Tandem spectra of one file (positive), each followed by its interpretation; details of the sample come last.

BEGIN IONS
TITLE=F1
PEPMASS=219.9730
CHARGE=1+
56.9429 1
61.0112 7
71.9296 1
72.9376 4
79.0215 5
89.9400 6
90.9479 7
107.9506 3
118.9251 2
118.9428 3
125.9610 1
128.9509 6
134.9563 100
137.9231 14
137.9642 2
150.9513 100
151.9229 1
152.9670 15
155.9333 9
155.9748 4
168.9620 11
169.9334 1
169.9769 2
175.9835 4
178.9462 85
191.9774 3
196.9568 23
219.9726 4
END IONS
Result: Reads as inorganic or metal-containing ion. RT = 14.2 min

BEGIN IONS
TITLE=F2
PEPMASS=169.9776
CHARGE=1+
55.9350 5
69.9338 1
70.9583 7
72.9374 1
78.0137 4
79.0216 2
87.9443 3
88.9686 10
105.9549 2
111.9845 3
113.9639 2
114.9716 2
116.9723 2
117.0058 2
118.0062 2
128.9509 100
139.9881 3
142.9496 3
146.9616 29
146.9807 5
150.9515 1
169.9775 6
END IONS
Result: Reads as inorganic or metal-containing ion. RT = 14.2 min

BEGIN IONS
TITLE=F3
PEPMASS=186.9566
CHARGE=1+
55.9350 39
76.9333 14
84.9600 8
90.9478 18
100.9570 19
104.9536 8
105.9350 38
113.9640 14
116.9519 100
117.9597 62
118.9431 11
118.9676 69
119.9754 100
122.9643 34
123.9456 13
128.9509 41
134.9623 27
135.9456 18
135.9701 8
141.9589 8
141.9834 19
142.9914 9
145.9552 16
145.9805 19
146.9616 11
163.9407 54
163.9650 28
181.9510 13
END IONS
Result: Reads as inorganic or metal-containing ion. RT = 14.2 min

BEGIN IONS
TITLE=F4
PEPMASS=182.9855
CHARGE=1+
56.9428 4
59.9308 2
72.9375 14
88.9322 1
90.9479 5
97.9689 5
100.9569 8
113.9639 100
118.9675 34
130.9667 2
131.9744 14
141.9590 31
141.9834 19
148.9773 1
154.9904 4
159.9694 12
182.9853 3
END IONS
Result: Likely iron adduct ion: FeC5H7N2O2+. RT = 14.2 min

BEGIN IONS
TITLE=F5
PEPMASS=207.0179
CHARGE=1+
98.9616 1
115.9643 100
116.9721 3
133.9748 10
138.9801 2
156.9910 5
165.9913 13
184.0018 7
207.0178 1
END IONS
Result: Reads as inorganic or metal-containing ion. RT = 14.2 min

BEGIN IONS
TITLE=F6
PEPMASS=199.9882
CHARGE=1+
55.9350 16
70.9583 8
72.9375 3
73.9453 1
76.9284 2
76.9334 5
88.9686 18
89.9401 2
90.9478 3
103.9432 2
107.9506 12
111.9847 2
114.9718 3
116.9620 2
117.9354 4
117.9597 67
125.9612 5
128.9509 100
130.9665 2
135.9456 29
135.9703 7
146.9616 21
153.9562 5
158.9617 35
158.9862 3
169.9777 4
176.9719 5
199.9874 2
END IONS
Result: Reads as inorganic or metal-containing ion. RT = 14.2 min

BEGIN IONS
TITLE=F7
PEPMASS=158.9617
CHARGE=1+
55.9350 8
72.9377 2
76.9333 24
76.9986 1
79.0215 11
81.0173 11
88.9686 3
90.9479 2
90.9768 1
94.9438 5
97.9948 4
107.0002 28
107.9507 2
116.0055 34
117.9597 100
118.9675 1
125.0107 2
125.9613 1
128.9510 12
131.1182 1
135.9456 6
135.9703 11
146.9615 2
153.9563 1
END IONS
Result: Reads as inorganic or metal-containing ion. This scan alone may not settle the call. RT = 14.2 min

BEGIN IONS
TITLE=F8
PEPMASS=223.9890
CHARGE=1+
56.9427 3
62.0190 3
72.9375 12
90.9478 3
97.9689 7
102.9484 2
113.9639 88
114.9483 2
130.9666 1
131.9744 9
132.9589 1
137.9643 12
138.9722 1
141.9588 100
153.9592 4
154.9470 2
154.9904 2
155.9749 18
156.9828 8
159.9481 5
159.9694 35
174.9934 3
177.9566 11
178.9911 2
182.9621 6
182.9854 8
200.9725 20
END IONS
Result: Reads as inorganic or metal-containing ion. RT = 14.2 min

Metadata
Species: Mus musculus
MS platform: Q Exactive
Preparation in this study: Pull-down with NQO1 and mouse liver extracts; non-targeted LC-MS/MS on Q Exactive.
Material: liver extract
Dataset: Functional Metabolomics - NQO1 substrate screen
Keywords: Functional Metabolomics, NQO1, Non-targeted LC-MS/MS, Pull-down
